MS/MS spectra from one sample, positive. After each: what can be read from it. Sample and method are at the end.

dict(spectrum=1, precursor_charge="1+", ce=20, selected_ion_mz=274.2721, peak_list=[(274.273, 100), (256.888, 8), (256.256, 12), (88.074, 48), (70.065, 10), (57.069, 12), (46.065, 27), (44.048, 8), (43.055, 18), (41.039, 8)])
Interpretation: Best ion formula, uncertain: C16H36NO2+. Confidence 0.89. Retention time: 18.5 min.
Possible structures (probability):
  0.30 Palmitic acid, CCCCCCCCCCCCCCCC(=O)O as [M+NH4]+
  0.09 Lauryldiethanolamine, CCCCCCCCCCCCN(CCO)CCO as [M+H]+
  0.61 other

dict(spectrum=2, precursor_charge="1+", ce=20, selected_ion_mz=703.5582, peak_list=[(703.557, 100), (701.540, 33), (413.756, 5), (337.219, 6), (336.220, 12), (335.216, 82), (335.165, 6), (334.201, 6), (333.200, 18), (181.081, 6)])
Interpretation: Likely formula C45H76O4 ([M+Na]+, ion C45H76NaO4+). Confidence 0.72. Retention time: 18.6 min.

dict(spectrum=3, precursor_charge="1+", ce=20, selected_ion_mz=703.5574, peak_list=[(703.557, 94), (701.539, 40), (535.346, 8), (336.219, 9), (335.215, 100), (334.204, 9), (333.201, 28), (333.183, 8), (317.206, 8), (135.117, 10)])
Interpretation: Best ion formula, uncertain: C45H76NaO4+. This scan alone may not settle the call. Retention time: 18.6 min.

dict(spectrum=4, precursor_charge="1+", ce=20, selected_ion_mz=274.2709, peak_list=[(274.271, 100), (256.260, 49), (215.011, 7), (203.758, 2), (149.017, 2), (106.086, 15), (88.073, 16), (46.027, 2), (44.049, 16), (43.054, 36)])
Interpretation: Mass differences fit H2O to 256.260. The ion is C16H36NO2+. Retention time: 18.6 min.

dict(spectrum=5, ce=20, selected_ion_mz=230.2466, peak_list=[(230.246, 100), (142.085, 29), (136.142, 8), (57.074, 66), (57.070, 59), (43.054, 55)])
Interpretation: Best ion formula, uncertain: C14H32NO+. This scan alone may not settle the call. Confidence 0.90. Retention time: 18.6 min.

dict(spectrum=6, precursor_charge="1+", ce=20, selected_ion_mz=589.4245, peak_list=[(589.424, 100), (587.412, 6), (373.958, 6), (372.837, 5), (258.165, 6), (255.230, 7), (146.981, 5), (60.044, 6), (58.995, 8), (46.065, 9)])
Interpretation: Fragments with one fitting formula: 60.044 C2H6NO+, 46.065 C2H8N+. Retention time: 18.5 min.

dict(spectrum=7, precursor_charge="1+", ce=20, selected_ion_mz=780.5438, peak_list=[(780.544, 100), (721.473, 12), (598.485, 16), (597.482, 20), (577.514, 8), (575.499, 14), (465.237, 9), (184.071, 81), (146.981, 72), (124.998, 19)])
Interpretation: Mass differences fit C3H9N to 721.473. Best ion formula, uncertain: C42H80NNaO8P+. Likely class: Glycerophospholipids. Confidence 0.62. Retention time: 18.6 min.

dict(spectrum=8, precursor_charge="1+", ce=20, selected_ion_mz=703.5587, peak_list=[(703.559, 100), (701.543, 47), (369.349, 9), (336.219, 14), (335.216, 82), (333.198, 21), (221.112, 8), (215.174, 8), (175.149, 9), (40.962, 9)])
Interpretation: Likely formula C45H76O4 ([M+Na]+, ion C45H76NaO4+). Confidence 0.71. Retention time: 18.6 min.

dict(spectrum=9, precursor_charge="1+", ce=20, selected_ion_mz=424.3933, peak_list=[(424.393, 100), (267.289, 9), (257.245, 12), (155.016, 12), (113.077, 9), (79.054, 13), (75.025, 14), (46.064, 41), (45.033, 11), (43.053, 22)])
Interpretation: Fragments with one fitting formula: 79.054 C6H7+, 46.064 C2H8N+, 45.033 C2H5O+. Retention time: 18.6 min.

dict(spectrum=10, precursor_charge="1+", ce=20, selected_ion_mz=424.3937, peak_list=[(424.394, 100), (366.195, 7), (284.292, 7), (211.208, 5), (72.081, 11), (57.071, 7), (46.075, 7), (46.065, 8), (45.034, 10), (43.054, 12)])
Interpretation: Fragments with one fitting formula: 46.065 C2H8N+, 43.054 C3H7+. Retention time: 18.6 min.

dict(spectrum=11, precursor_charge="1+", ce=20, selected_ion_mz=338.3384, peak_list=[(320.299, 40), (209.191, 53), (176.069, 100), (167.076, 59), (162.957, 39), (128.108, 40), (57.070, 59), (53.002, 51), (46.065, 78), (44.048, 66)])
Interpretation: Best ion formula, uncertain: C22H44NO+. This scan alone may not settle the call. Some main peaks are unassigned, so the spectrum may be mixed. Retention time: 18.6 min.

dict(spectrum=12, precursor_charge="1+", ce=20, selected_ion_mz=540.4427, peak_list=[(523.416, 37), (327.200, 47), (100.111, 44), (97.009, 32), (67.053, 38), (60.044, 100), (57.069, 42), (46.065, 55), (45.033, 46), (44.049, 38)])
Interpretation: Mass differences fit NH3 to 523.416. Best ion formula, uncertain: C28H62NO8+. This scan alone may not settle the call. Confidence 0.73. Retention time: 18.6 min.

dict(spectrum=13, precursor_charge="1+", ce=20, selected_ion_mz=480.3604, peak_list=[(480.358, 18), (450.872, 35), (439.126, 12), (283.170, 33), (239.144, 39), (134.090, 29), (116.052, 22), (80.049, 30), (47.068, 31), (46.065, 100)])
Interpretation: Fragments with one fitting formula: 80.049 C5H6N+, 46.065 C2H8N+. Retention time: 18.6 min.

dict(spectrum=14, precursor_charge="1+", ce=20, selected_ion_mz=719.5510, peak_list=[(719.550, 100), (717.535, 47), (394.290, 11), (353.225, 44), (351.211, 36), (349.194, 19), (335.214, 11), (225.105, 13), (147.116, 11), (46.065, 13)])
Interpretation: Fragments with one fitting formula: 147.116 C11H15+. Retention time: 18.5 min.

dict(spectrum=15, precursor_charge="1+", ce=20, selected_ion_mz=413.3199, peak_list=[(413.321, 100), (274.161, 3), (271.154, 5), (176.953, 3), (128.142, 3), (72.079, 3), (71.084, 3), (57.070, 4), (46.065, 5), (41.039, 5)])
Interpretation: Fragments with one fitting formula: 57.070 C4H9+, 46.065 C2H8N+, 41.039 C3H5+. Retention time: 18.6 min.

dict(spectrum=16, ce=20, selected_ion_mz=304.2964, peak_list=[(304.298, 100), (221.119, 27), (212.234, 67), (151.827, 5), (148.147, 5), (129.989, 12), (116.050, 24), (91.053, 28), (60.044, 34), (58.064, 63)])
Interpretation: Best ion formula, uncertain: C21H38N+. Retention time: 18.5 min.

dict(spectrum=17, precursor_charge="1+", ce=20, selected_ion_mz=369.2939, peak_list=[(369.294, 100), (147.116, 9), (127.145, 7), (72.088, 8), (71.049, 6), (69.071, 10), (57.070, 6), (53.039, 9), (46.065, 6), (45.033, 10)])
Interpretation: Fragments with one fitting formula: 147.116 C11H15+, 57.070 C4H9+, 45.033 C2H5O+. Retention time: 18.6 min.

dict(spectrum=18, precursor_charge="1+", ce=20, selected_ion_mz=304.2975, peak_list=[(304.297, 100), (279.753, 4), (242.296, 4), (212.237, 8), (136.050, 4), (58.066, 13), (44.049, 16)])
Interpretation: Tentatively Benzododecinium, CCCCCCCCCCCC[N+](C)(C)Cc1ccccc1 or a related isomer (C21H38N, [M]+). Confidence 0.52. Retention time: 18.6 min.
Possible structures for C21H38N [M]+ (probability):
  0.47 Benzododecinium, CCCCCCCCCCCC[N+](C)(C)Cc1ccccc1
  0.53 other

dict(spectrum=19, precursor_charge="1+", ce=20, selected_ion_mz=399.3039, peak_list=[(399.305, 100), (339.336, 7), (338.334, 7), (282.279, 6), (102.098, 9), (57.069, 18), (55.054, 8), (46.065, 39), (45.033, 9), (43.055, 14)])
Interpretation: Fragments with one fitting formula: 55.054 C4H7+, 46.065 C2H8N+, 45.033 C2H5O+. Retention time: 18.6 min.

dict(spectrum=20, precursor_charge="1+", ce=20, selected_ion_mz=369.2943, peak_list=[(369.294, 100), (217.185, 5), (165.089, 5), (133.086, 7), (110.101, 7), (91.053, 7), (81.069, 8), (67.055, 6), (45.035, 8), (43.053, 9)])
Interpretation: Fragments with one fitting formula: 81.069 C6H9+. Retention time: 18.6 min.

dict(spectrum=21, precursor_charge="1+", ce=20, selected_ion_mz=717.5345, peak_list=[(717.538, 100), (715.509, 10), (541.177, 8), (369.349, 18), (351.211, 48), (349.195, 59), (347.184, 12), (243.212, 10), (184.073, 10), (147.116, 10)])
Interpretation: Fragments with one fitting formula: 147.116 C11H15+. Retention time: 18.5 min.

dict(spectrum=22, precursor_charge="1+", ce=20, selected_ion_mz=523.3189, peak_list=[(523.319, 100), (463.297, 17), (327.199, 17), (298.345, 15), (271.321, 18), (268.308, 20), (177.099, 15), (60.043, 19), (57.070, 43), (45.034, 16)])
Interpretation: Fragments with one fitting formula: 57.070 C4H9+, 45.034 C2H5O+. Retention time: 18.6 min.

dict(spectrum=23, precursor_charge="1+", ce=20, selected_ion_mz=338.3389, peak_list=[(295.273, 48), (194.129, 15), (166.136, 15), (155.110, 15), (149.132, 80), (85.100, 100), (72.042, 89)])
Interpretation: Best ion formula, uncertain: C22H44NO+. Retention time: 18.6 min.

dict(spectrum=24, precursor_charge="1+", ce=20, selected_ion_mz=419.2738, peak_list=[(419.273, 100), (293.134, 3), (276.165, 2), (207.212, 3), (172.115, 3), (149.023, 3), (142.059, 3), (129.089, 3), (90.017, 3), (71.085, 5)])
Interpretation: Fragments with one fitting formula: 71.085 C5H11+. Retention time: 18.5 min.

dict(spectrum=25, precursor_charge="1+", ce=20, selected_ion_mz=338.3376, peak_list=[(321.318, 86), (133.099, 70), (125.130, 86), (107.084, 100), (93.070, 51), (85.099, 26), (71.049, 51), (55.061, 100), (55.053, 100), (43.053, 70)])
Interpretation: The ion is C22H44NO+. This scan alone may not settle the call. Retention time: 18.6 min.

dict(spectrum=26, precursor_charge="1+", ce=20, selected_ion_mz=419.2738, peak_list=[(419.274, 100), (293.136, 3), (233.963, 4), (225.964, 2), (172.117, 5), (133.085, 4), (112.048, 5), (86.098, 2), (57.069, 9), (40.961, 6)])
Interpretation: Fragments with one fitting formula: 133.085 C6H13O3+, 57.069 C4H9+. Often a marker: 133.085 (polyethylene glycol unit); isomers are possible. Retention time: 18.6 min.

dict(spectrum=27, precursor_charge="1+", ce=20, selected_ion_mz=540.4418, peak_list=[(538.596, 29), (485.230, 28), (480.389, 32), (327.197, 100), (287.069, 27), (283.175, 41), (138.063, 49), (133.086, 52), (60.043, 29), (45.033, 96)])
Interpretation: Best ion formula, uncertain: C28H62NO8+. Retention time: 18.6 min.

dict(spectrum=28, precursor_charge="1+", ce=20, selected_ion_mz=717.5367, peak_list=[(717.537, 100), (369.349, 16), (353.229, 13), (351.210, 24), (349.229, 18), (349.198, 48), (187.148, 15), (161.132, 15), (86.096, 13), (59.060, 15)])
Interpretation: Fragments with one fitting formula: 86.096 C5H12N+, 59.060 C2H7N2+. Retention time: 18.6 min.

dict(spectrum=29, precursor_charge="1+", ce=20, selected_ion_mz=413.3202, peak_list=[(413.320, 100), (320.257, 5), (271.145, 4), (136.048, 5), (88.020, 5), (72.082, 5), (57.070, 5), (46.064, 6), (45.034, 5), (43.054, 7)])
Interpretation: Fragments with one fitting formula: 46.064 C2H8N+, 45.034 C2H5O+, 43.054 C3H7+. Retention time: 18.6 min.

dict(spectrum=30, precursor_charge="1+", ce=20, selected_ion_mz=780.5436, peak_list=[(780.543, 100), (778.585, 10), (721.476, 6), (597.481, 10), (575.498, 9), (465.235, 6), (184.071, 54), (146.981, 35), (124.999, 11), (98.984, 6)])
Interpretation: Best ion formula, uncertain: C42H80NNaO8P+. Likely class: Glycerophospholipids. Confidence 0.52. Retention time: 18.6 min.

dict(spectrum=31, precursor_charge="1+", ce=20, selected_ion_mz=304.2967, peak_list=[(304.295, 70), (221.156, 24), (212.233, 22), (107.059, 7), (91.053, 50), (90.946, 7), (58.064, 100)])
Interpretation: Fragments with one fitting formula: 58.064 C3H8N+. Retention time: 18.6 min.

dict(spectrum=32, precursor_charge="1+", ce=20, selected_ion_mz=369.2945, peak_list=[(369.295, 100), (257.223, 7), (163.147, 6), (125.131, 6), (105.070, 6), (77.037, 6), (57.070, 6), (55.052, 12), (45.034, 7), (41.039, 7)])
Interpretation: Fragments with one fitting formula: 163.147 C12H19+, 57.070 C4H9+. Retention time: 18.6 min.

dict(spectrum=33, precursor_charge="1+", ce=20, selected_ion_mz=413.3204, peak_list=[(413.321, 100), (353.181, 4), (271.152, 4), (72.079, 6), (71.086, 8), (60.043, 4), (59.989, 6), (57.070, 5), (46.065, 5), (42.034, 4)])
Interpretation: Fragments with one fitting formula: 57.070 C4H9+, 46.065 C2H8N+, 42.034 C2H4N+. Retention time: 18.6 min.

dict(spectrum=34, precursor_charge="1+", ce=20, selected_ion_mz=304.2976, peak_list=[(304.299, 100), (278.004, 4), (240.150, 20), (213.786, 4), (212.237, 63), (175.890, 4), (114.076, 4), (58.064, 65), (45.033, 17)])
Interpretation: The ion is C21H38N+. This scan alone may not settle the call. Retention time: 18.6 min.

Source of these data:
Source: Homo sapiens
Mass spectrometer: Bruker TIMS tof MS
Extract: FASP residue (concentrate)
Material: urine
Sample: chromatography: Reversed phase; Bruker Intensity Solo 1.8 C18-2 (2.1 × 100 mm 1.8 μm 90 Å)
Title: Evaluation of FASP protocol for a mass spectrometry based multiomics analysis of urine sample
